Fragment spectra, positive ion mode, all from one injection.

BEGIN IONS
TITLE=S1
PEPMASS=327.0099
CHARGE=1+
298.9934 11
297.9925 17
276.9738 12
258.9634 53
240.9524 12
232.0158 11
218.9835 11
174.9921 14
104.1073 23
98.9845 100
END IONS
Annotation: Low-mass fragments fit 104.1073 C5H14NO+. Commonly read as 104.1073 (choline), though other structures fit. Ranked ion formulas (unconfirmed): C8H9N4NaO7P+ 0.12. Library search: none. RT = 0.6 min

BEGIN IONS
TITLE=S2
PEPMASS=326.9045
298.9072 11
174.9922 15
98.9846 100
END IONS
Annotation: Reads as inorganic or metal-containing ion. RT = 0.6 min

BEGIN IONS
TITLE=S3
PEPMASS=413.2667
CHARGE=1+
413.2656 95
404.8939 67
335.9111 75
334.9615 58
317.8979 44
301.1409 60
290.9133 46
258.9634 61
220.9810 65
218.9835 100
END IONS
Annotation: Formula: undetermined. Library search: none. RT = 0.6 min

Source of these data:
Species: Bathymodiolus childressi
Instrument: Q Exactive
Preparation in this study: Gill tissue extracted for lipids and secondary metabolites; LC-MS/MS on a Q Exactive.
Material: gill tissue
Data set: Bathymodiolus comp
Repository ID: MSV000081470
